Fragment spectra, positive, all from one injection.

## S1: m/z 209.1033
VERY STRONG (over 70%) | 67.055 [C5H7+],81.070 [C6H9+],83.061 [C4H7N2+],93.070 [C7H9+],95.086 [C7H11+],163.098 [C8H11N4+]
STRONG (30 to 70%) | 55.055 [C4H7+],56.050 [C3H6N+],69.071 [C5H9+],70.066 [C4H8N+],79.055 [C6H7+],81.045 [C4H5N2+],83.050 [C5H7O+],91.055 [C7H7+],95.050 [C6H7O+],95.061 [C5H7N2+],97.065 [C6H9O+],97.076 [C5H9N2+],98.072 [C4H8N3+],105.070,107.086,109.076 [C6H9N2+],109.101,110.072 [C5H8N3+],111.092 [C6H11N2+],112.088 [C5H10N3+],122.072 [C6H8N3+],123.080,124.087 [C6H10N3+],125.082 [C5H9N4+],136.087 [C7H10N3+],137.082 [C6H9N4+],138.102 [C7H12N3+],150.102,165.113 [C8H13N4+],166.109
-> Composition C9H13N4O2+; not identified further. A better scan would help confirm this. Estimated probability 0.96. Observed at 5.2 min.
Possible structures for C9H14N4O3 [M+H-H2O]+ (probability): Carnosine, NCCC(=O)NC(Cc1cnc[nH]1)C(=O)O (20%); other (80%)

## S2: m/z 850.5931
VERY STRONG (over 70%) | 184.073 [C5H15NO4P+]
STRONG (30 to 70%) | 86.097 [C5H12N+]
MEDIUM (10 to 30%) | 125.000 [C2H6O4P+]
WEAK (up to 10%) | 60.081 [C3H10N+],71.074,98.985,104.107,185.077
-> Tentatively the lipid PC 40:6;O (C48H84NO9P, [M+H]+). Estimated probability 0.68. Observed at 5.2 min.

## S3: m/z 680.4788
VERY STRONG (over 70%) | 327.078 [C18H16O4P+],439.203 [C26H32O4P+]
STRONG (30 to 70%) | 57.071 [C4H9+ (piece *C(C)(C)C)],383.140,495.266 [C30H40O4P+],607.391 [C38H56O4P+],663.453 [C42H64O4P+]
MEDIUM (10 to 30%) | 251.046,328.081,384.143,440.206,496.268,551.327,608.395,664.458
WEAK (up to 10%) | 91.055 [C7H7+],147.117 [C11H15+],184.073 [C5H15NO4P+],552.331
-> [M+NH4]+ of C42H63O4P, probably Tris(2,4-di-tert-butylphenyl)phosphate, CC(C)(C)c1ccc(OP(=O)(Oc2ccc(C(C)(C)C)cc2C(C)(C)C)Oc2ccc(C(C)(C)C)cc2C(C)(C)C)c(C(C)(C)C)c1. Class: Organic phosphoric acids and derivatives. Estimated probability 0.72. Observed at 5.2 min.
Possible structures for C42H63O4P [M+NH4]+ (probability): Tris(2,4-di-tert-butylphenyl)phosphate, CC(C)(C)c1ccc(OP(=O)(Oc2ccc(C(C)(C)C)cc2C(C)(C)C)Oc2ccc(C(C)(C)C)cc2C(C)(C)C)c(C(C)(C)C)c1 (72%); other (28%)

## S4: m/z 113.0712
VERY STRONG (over 70%) | 83.061 [C4H7N2+]
MEDIUM (10 to 30%) | 54.035 [C3H4N+],70.066 [C4H8N+],111.092
WEAK (up to 10%) | 56.050,60.045 [C2H6NO+],68.050 [C4H6N+],69.034 [C4H5O+],71.061 [C3H7N2+],84.064,85.076,89.002,95.061 [C5H7N2+],96.081,113.071 [C5H9N2O+ precursor]
-> C5H9N2O+; most likely C5H8N2O as [M+H]+. No structure assigned. Estimated probability 0.75. Observed at 5.2 min.

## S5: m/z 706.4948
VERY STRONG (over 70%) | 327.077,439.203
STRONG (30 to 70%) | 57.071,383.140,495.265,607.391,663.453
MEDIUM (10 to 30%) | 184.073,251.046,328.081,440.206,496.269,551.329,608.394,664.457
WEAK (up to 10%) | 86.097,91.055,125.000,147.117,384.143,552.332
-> Fragments with one fitting formula: 147.117 C11H15+, 91.055 C7H7+, 86.097 C5H12N+, 57.071 C4H9+. Formula: undetermined. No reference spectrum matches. Observed at 5.2 min.

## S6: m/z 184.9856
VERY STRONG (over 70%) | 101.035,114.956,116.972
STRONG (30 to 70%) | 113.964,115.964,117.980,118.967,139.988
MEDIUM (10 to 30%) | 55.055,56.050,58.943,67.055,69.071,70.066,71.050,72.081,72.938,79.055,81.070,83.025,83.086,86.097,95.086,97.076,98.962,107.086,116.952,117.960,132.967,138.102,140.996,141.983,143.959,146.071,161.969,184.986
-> Likely inorganic or metal-containing ion. A better scan would help confirm this. Estimated probability 0.78. Observed at 5.2 min.

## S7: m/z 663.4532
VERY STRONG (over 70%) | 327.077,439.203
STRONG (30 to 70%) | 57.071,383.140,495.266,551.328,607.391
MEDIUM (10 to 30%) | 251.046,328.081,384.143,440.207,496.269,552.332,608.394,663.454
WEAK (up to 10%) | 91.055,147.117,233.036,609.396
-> Fragments with one fitting formula: 147.117 C11H15+, 91.055 C7H7+, 57.071 C4H9+. Formula: undetermined. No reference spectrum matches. Observed at 5.2 min.

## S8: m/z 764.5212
VERY STRONG (over 70%) | 184.073 [C5H15NO4P+]
STRONG (30 to 70%) | 86.097 [C5H12N+]
MEDIUM (10 to 30%) | 101.071,125.000 [C2H6O4P+],185.077
WEAK (up to 10%) | 57.071,59.061,60.082 [C3H10N+],67.055,71.073,91.055,98.985,102.128 [C6H16N+],186.078,623.503,624.505
-> Best ion formula, uncertain: C43H75NO8P+. Estimated probability 0.76. Observed at 5.2 min.

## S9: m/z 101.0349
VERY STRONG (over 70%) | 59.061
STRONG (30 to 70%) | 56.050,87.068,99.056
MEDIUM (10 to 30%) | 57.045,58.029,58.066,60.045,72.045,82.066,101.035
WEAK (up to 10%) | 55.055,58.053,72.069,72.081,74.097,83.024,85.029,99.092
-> C3H5N2O2+; most likely C3H4N2O2 as [M+H]+. No structure assigned. Much of the strong signal is not assigned to this ion. Observed at 5.2 min.

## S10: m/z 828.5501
VERY STRONG (over 70%) | 184.073
STRONG (30 to 70%) | 86.097 [C5H12N+]
MEDIUM (10 to 30%) | 81.070 [C6H9+],125.000,146.982 [C2H5NaO4P+],197.081 [C10H13O4+],645.484
WEAK (up to 10%) | 60.082 [C3H10N+],67.055 [C5H7+],69.070,71.074,79.055 [C6H7+],91.055 [C7H7+],93.070 [C7H9+],95.086 [C7H11+],98.985,105.070 [C8H9+],107.086 [C8H11+],109.101 [C8H13+],119.086 [C9H11+],121.101,165.113 [C7H17O4+],167.129,646.488,769.476,828.549 [C46H80NNaO8P+ precursor]
-> Best ion formula, uncertain: C46H80NNaO8P+. Estimated probability 0.85. Observed at 5.1 min.

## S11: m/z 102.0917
VERY STRONG (over 70%) | 59.061
STRONG (30 to 70%) | 87.068,102.092 [C5H12NO+ precursor]
MEDIUM (10 to 30%) | 56.050 [C3H6N+],58.066 [C3H8N+],60.045 [C2H6NO+]
WEAK (up to 10%) | 55.055 [C4H7+],57.045,58.029 [C2H4NO+],60.081 [C3H10N+],72.045 [C3H6NO+],72.081,74.097 [C4H12N+],83.025,84.081,85.029,100.051,100.076
-> Best ion formula, uncertain: C5H12NO+. Estimated probability 0.71. Observed at 5.2 min.

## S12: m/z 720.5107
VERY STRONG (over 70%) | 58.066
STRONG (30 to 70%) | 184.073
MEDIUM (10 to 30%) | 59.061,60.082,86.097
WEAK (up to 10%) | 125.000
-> Fragments with one fitting formula: 86.097 C5H12N+, 60.082 C3H10N+, 59.061 C2H7N2+, 58.066 C3H8N+. Formula: undetermined. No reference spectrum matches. Observed at 5.2 min.

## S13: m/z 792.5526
VERY STRONG (over 70%) | 184.073 [C5H15NO4P+]
STRONG (30 to 70%) | 85.077,86.097 [C5H12N+],651.534
MEDIUM (10 to 30%) | 57.071 [C4H9+],67.055 [C5H7+],79.055 [C6H7+],81.070 [C6H9+],91.055 [C7H7+],93.070 [C7H9+],95.086 [C7H11+],105.070 [C8H9+],125.000 [C2H6O4P+],652.538
WEAK (up to 10%) | 60.081 [C3H10N+],69.070 [C5H9+],71.073,71.086 [C5H11+],83.086,85.102 [C6H13+],98.984,107.086,109.101 [C8H13+],111.092,117.070 [C9H9+],119.086 [C9H11+],128.118,129.071,131.083,143.085,185.077,186.078,653.544
-> Best ion formula, uncertain: C45H79NO8P+. Estimated probability 0.85. Observed at 5.1 min.

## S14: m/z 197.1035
VERY STRONG (over 70%) | 91.055
STRONG (30 to 70%) | 67.055 [C5H7+],79.055 [C6H7+],81.070 [C6H9+],93.070,95.086,110.072 [C5H8N3+],113.083 [C4H9N4+],137.082 [C6H9N4+],155.093 [C6H11N4O+],179.093 [C8H11N4O+]
MEDIUM (10 to 30%) | 55.055 [C4H7+],56.050 [C3H6N+],57.071 [C4H9+],60.045 [C2H6NO+],69.071 [C5H9+],70.066 [C4H8N+],71.050 [C4H7O+],74.097,83.050 [C5H7O+],83.061 [C4H7N2+],83.086 [C6H11+],85.029 [C4H5O2+],85.077 [C4H9N2+],95.061 [C5H7N2+],97.065 [C6H9O+],97.076 [C5H9N2+],107.086,109.065,109.101,111.092 [C6H11N2+],112.088 [C5H10N3+],124.087 [C6H10N3+],138.102 [C7H12N3+],151.098 [C7H11N4+],197.103 [C8H13N4O2+ precursor]
-> C8H13N4O2+; most likely C8H12N4O2 as [M+H]+. No structure assigned. A better scan would help confirm this. Estimated probability 0.82. Observed at 5.2 min.

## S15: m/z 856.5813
VERY STRONG (over 70%) | 184.073
STRONG (30 to 70%) | 86.097 [C5H12N+],146.982 [C2H5NaO4P+]
MEDIUM (10 to 30%) | 67.055 [C5H7+],71.074,79.055 [C6H7+],81.070 [C6H9+],91.055 [C7H7+],95.086 [C7H11+],125.000,197.081 [C10H13O4+],673.515,797.507
WEAK (up to 10%) | 60.082 [C3H10N+],69.071 [C5H9+],71.086 [C5H11+],83.086 [C6H11+],85.102 [C6H13+],87.100,93.070 [C7H9+],98.985,104.107,105.070 [C8H9+],107.086 [C8H11+],109.102 [C8H13+],117.070 [C9H9+],119.086 [C9H11+],121.101 [C9H13+],131.086 [C10H11+],135.117,185.077,192.124 [C8H18NO4+],194.140 [C8H20NO4+],674.520,798.504 [C44H74NNaO8P+],856.583 [C48H84NNaO8P+ precursor]
-> Best ion formula, uncertain: C48H84NNaO8P+. A better scan would help confirm this. Estimated probability 0.90. Observed at 5.2 min.

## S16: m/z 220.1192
VERY STRONG (over 70%) | 137.082 [C6H9N4+],179.093 [C8H11N4O+]
STRONG (30 to 70%) | 56.050 [C3H6N+],67.055 [C5H7+],79.055 [C6H7+],81.070 [C6H9+],91.055 [C7H7+],93.070 [C7H9+],95.061 [C5H7N2+],95.086 [C7H11+],105.070,109.076 [C6H9N2+],110.072 [C5H8N3+],112.087 [C5H10N3+],122.072 [C6H8N3+],136.087 [C7H10N3+],161.082 [C8H9N4+],178.109 [C8H12N5+],220.118 [C10H14N5O+ precursor]
MEDIUM (10 to 30%) | 59.061 [C2H7N2+],68.050 [C4H6N+],81.045 [C4H5N2+],96.056 [C4H6N3+],97.076 [C5H9N2+],98.072 [C4H8N3+],107.086,111.092 [C6H11N2+],117.070,119.086,120.056 [C6H6N3+],121.101,124.087 [C6H10N3+],134.071 [C7H8N3+],138.103 [C7H12N3+],151.098 [C7H11N4+],177.113
-> Best ion formula, uncertain: C10H14N5O+. A better scan would help confirm this. Estimated probability 0.86. Observed at 5.1 min.

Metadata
Species: Mus musculus
MS platform: Q Exactive
Preparation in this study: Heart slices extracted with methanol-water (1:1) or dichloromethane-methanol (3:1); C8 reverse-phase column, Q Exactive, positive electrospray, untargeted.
Latitude and longitude as deposited: 35.19 N, 97.44 W
Material: heart slices
Method: C8 column, positive mode, Q Exactive
Extract: methanol-water (1:1)
Study: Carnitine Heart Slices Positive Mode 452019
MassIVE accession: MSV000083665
